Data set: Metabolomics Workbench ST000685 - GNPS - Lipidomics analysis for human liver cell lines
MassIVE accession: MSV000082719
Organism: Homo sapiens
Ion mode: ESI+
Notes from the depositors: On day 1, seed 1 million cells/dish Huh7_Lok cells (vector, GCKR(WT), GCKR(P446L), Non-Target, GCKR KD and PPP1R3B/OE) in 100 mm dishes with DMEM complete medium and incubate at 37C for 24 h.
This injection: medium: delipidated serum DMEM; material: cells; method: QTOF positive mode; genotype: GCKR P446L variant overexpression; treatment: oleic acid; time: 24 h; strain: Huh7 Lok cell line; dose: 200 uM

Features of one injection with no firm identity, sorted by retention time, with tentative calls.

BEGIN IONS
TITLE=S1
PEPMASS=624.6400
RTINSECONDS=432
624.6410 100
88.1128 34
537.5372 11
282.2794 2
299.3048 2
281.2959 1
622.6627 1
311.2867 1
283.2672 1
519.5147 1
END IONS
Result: Formula candidates: C44H82N+ 0.21. By mass alone: 88.1128 C5H14N+.

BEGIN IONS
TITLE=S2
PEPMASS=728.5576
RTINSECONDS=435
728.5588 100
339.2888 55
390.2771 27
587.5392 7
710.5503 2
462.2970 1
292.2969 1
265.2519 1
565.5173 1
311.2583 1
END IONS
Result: Tentatively the lipid PE O-36:3 (C41H78NO7P, [M+H]+).
Peak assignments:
339.2888: C21H39O3+
587.5392: C39H71O3+ (loss of C2H8NO4P)
728.5588: C41H79NO7P+ (precursor)

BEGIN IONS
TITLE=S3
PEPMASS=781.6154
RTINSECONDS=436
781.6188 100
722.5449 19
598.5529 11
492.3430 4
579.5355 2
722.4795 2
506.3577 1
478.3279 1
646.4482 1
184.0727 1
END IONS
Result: C43H87N2NaO6P+; most likely C43H87N2O6P as [M+Na]+. No structure assigned.
Peak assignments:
722.5449: C40H78NNaO6P+ (loss of C3H9N)
781.6188: C43H87N2NaO6P+ (precursor)

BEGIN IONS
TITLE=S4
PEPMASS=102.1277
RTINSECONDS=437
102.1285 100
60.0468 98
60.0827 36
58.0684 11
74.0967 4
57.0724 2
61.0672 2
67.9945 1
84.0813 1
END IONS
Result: Ion formula probably C6H16N+.

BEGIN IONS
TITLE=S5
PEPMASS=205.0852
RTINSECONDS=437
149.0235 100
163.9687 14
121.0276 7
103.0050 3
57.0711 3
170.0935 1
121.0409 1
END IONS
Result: [M+H-H2O]+ of C12H14O4; probably Monobutyl phthalate, CCCCOC(=O)c1ccccc1C(=O)O or a near isomer. Class: Benzene and substituted derivatives.
Peak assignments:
121.0276: C7H5O2+ (loss of C5H8O)
149.0235: C8H5O3+ (loss of C4H8)
Chance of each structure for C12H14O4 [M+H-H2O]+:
0.39 Monobutyl phthalate, CCCCOC(=O)c1ccccc1C(=O)O
0.61 none of these

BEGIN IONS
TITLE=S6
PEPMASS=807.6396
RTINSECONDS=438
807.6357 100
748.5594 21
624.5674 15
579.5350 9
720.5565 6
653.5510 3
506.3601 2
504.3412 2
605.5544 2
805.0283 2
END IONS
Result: Probably SM 40:2;O2, C45H89N2O6P, as [M+Na]+.
Peak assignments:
748.5594: C42H80NNaO6P+ (loss of C3H9N)
807.6357: C45H89N2NaO6P+ (precursor)

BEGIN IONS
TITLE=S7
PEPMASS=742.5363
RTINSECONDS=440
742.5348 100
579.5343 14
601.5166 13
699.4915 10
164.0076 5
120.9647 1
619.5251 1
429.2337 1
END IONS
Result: Tentatively the lipid PE 34:0 (C39H78NO8P, [M+Na]+).
Peak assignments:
164.0076: C2H8NNaO4P+
429.2337: C20H39NaO6P+
601.5166: C37H70NaO4+ (loss of C2H8NO4P)
619.5251: C37H72NaO5+ (loss of C2H6NO3P)
699.4915: C37H73NaO8P+ (loss of C2H5N)
742.5348: C39H78NNaO8P+ (precursor)

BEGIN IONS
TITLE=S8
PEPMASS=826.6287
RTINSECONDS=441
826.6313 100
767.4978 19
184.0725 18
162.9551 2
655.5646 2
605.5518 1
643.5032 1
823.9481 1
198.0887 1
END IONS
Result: Ion formula probably C47H89NO8P+.

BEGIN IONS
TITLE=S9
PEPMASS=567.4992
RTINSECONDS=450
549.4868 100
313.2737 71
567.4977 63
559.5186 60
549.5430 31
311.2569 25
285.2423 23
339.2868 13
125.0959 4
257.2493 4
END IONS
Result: C35H67O5+; most likely C35H66O5 as [M+H]+. No structure assigned. Class: Glycerolipids.
Peak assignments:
285.2423: C17H33O3+
311.2569: C19H35O3+
313.2737: C19H37O3+
339.2868: C21H39O3+
549.4868: C35H65O4+ (loss of H2O)
567.4977: C35H67O5+ (precursor)

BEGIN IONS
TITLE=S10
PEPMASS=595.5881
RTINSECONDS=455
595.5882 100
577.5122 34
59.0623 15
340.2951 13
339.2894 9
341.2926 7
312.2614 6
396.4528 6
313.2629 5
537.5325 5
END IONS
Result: Likely inorganic or metal-containing ion. A better scan would help confirm this.

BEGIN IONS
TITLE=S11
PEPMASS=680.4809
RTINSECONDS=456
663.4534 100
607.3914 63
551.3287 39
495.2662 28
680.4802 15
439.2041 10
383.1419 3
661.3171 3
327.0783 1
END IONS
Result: [M+NH4]+ of C42H63O4P, probably Tris(2,4-di-tert-butylphenyl)phosphate, CC(C)(C)c1ccc(OP(=O)(Oc2ccc(C(C)(C)C)cc2C(C)(C)C)Oc2ccc(C(C)(C)C)cc2C(C)(C)C)c(C(C)(C)C)c1.
Peak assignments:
439.2041: C26H32O4P+
495.2662: C30H40O4P+ (loss of C12H27N)
551.3287: C34H48O4P+ (loss of C8H19N)
607.3914: C38H56O4P+ (loss of C4H11N)
663.4534: C42H64O4P+ (loss of NH3)
680.4802: C42H67NO4P+ (precursor)
Chance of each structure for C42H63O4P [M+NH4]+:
0.73 Tris(2,4-di-tert-butylphenyl)phosphate, CC(C)(C)c1ccc(OP(=O)(Oc2ccc(C(C)(C)C)cc2C(C)(C)C)Oc2ccc(C(C)(C)C)cc2C(C)(C)C)c(C(C)(C)C)c1
0.04 tris(3,5-ditert-butylphenyl) phosphate, CC(C)(C)c1cc(OP(=O)(Oc2cc(C(C)(C)C)cc(C(C)(C)C)c2)Oc2cc(C(C)(C)C)cc(C(C)(C)C)c2)cc(C(C)(C)C)c1
0.23 none of these

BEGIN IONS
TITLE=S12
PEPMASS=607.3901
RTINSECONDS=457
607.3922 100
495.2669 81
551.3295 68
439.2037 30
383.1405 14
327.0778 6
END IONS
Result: C38H56O4P+; most likely C38H55O4P as [M+H]+. No structure assigned. Class: Organic phosphoric acids and derivatives.
Peak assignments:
383.1405: C22H24O4P+
439.2037: C26H32O4P+ (loss of C12H24)
495.2669: C30H40O4P+ (loss of C8H16)
551.3295: C34H48O4P+ (loss of C4H8)
607.3922: C38H56O4P+ (precursor)
Chance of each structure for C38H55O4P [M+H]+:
0.16 CC(C)(C)c1ccc(OP(=O)(Oc2ccc(C(C)(C)C)cc2C(C)(C)C)Oc2ccc(C(C)(C)C)cc2C(C)(C)C)cc1 (in silico)
0.04 (2-tert-butylphenyl) bis(2,4-ditert-butylphenyl) phosphate, CC(C)(C)c1ccc(OP(=O)(Oc2ccccc2C(C)(C)C)Oc2ccc(C(C)(C)C)cc2C(C)(C)C)c(C(C)(C)C)c1
0.80 none of these

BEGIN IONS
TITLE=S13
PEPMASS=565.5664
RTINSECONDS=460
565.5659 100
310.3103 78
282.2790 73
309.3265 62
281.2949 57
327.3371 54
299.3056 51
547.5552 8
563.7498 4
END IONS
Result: [M+H]+ of C36H72N2O2; a weak lead is N-[2-(hexadecanoylamino)ethyl]octadecanamide, CCCCCCCCCCCCCCCCCC(=O)NCCNC(=O)CCCCCCCCCCCCCCC or something close to it.
Peak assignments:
281.2949: C18H37N2+
282.2790: C18H36NO+
299.3056: C18H39N2O+
309.3265: C20H41N2+
310.3103: C20H40NO+
327.3371: C20H43N2O+
547.5552: C36H71N2O+ (loss of H2O)
565.5659: C36H73N2O2+ (precursor)
Chance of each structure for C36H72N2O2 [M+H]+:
0.57 N-[2-(hexadecanoylamino)ethyl]octadecanamide, CCCCCCCCCCCCCCCCCC(=O)NCCNC(=O)CCCCCCCCCCCCCCC
0.43 none of these

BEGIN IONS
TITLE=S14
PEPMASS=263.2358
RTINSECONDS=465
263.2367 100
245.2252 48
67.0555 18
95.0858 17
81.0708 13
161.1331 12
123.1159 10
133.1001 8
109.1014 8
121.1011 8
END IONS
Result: The ion is C18H31O+.
Peak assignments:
81.0708: C6H9+ (loss of C12H22O)
95.0858: C7H11+ (loss of C11H20O)
109.1014: C8H13+ (loss of C10H18O)
121.1011: C9H13+ (loss of C9H18O)
123.1159: C9H15+ (loss of C9H16O)
133.1001: C10H13+ (loss of C8H18O)
161.1331: C12H17+ (loss of C6H14O)
245.2252: C18H29+ (loss of H2O)
263.2367: C18H31O+ (precursor)

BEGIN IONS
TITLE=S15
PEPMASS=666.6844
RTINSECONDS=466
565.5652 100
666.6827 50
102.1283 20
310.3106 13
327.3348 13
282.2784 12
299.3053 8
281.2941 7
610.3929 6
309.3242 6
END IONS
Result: Formula candidates: C42H88N3O2+ 0.19. By mass alone: 102.1283 C6H16N+.

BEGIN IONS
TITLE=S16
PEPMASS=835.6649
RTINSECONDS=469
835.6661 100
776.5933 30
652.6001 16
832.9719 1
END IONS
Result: Probably SM 42:2;O2, C47H93N2O6P, as [M+Na]+.
Peak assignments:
776.5933: C44H84NNaO6P+ (loss of C3H9N)
835.6661: C47H93N2NaO6P+ (precursor)

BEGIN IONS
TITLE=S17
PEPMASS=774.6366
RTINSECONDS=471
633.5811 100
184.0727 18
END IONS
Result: C44H89NO7P+; most likely C44H88NO7P as [M+H]+. No structure assigned. A better scan would help confirm this.
Peak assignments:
184.0727: C5H15NO4P+
633.5811: C41H77O4+ (loss of C3H12NO3P)

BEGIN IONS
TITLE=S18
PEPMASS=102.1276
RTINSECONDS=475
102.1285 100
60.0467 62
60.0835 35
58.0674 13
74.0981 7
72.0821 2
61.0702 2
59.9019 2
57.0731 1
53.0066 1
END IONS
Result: Ion formula probably C6H16N+.

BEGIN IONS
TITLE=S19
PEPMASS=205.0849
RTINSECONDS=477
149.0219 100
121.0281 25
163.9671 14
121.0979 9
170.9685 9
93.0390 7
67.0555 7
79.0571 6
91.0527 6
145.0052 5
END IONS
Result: [M+H-H2O]+ of C12H14O4; probably Monobutyl phthalate, CCCCOC(=O)c1ccccc1C(=O)O or a near isomer.
Peak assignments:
91.0527: C7H7+ (loss of C5H6O3)
121.0281: C7H5O2+ (loss of C5H8O)
149.0219: C8H5O3+ (loss of C4H8)
Chance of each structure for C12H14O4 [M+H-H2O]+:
0.38 Monobutyl phthalate, CCCCOC(=O)c1ccccc1C(=O)O
0.62 none of these

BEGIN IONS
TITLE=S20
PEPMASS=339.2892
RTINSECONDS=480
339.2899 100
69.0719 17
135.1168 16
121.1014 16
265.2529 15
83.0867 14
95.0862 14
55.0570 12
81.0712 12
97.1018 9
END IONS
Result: The ion is C21H39O3+. Possibly formed in the source.
Peak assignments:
83.0867: C6H11+
95.0862: C7H11+
97.1018: C7H13+
121.1014: C9H13+
135.1168: C10H15+
265.2529: C18H33O+ (loss of C3H6O2)
339.2899: C21H39O3+ (precursor)

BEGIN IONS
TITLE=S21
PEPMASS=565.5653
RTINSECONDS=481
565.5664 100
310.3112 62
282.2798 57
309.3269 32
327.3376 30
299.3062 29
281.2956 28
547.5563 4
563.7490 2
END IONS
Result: [M+H]+ of C36H72N2O2; a weak lead is N-[2-(hexadecanoylamino)ethyl]octadecanamide, CCCCCCCCCCCCCCCCCC(=O)NCCNC(=O)CCCCCCCCCCCCCCC or something close to it.
Peak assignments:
281.2956: C18H37N2+
282.2798: C18H36NO+
299.3062: C18H39N2O+
309.3269: C20H41N2+
310.3112: C20H40NO+
327.3376: C20H43N2O+
547.5563: C36H71N2O+ (loss of H2O)
565.5664: C36H73N2O2+ (precursor)
Chance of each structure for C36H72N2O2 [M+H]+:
0.58 N-[2-(hexadecanoylamino)ethyl]octadecanamide, CCCCCCCCCCCCCCCCCC(=O)NCCNC(=O)CCCCCCCCCCCCCCC
0.42 none of these

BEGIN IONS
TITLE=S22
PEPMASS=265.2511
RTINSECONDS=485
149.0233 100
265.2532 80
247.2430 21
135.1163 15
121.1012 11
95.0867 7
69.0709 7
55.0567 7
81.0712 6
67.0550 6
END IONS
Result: The ion is C18H33O+.

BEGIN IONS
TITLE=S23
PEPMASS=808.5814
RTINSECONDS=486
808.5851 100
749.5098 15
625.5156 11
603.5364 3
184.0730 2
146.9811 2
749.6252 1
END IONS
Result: Ion formula probably C44H84NNaO8P+. Class: Glycerophospholipids.
Peak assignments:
146.9811: C2H5NaO4P+
749.5098: C41H75NaO8P+ (loss of C3H9N)
808.5851: C44H84NNaO8P+ (precursor)

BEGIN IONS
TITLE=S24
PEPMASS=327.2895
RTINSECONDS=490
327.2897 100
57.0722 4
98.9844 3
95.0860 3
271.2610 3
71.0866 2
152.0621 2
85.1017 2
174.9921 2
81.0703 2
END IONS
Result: Ion formula probably C20H39O3+. A better scan would help confirm this.

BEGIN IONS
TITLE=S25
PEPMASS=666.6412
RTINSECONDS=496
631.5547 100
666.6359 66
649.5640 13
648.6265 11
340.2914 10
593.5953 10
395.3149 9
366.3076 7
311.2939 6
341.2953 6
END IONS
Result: The ion is C42H84NO4+. A better scan would help confirm this.

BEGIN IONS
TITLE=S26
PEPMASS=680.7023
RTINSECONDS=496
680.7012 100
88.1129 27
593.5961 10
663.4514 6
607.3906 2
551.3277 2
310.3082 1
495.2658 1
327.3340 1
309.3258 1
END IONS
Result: Formula candidates: C48H90N+ 0.21. By mass alone: 88.1129 C5H14N+.

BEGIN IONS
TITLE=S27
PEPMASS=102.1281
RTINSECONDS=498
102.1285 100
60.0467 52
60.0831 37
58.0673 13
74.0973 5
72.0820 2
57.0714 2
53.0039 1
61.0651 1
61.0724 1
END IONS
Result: Ion formula probably C6H16N+.

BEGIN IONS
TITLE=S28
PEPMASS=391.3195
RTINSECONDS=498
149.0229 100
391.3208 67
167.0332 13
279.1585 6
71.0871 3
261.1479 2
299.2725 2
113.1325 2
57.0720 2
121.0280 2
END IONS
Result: Ion formula probably C25H43O3+. A better scan would help confirm this.

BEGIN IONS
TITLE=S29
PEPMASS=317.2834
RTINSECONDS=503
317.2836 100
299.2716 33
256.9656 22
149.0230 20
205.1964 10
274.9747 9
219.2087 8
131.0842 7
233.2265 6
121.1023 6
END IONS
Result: Ion formula probably C22H37O+.
Peak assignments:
121.1023: C9H13+ (loss of C13H24O)
131.0842: C10H11+ (loss of C12H26O)
219.2087: C16H27+ (loss of C6H10O)
233.2265: C17H29+ (loss of C5H8O)
299.2716: C22H35+ (loss of H2O)
317.2836: C22H37O+ (precursor)

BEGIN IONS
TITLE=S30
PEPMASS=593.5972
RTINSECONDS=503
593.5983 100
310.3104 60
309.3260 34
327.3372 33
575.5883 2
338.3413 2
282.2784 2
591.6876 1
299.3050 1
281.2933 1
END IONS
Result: [M+H]+ of C38H76N2O2; probably CCCCCCCCCCCCCCCCCC(=O)NCCNC(=O)CCCCCCCCCCCCCCCCC or a near isomer. Class: Fatty Acyls.
Peak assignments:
309.3260: C20H41N2+
310.3104: C20H40NO+
327.3372: C20H43N2O+
593.5983: C38H77N2O2+ (precursor)
Chance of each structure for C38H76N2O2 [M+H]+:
0.74 CCCCCCCCCCCCCCCCCC(=O)NCCNC(=O)CCCCCCCCCCCCCCCCC
0.26 none of these

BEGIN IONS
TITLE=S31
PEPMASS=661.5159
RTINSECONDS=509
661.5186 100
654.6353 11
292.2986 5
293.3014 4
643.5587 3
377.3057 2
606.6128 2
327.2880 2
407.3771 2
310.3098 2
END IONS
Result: Ion formula probably C39H74KO5+. This ion alone may not settle the call.

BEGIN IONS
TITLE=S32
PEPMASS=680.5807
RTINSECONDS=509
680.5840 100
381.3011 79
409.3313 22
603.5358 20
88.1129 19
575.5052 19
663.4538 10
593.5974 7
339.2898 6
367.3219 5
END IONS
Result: The ion is C41H78NO6+. Class: Glycerolipids. A better scan would help confirm this.
Peak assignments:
339.2898: C21H39O3+
367.3219: C23H43O3+
381.3011: C23H41O4+
409.3313: C25H45O4+
603.5358: C39H71O4+ (loss of C2H7NO2)
680.5840: C41H78NO6+ (precursor)

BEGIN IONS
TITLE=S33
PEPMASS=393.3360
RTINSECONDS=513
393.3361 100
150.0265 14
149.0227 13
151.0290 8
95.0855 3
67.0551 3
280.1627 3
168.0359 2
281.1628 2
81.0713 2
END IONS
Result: By mass alone: 95.0855 C7H11+, 67.0551 C5H7+.

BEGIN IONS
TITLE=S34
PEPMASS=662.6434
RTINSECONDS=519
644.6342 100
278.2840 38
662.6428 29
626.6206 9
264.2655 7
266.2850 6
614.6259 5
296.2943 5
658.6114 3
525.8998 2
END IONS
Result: Tentatively the lipid Cer 43:2;O2 (C43H83NO3, [M+H]+).
Peak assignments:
266.2850: C18H36N+
278.2840: C19H36N+
296.2943: C19H38NO+
614.6259: C42H80NO+ (loss of CH4O2)
626.6206: C43H80NO+ (loss of 2 H2O)
644.6342: C43H82NO2+ (loss of H2O)
662.6428: C43H84NO3+ (precursor)
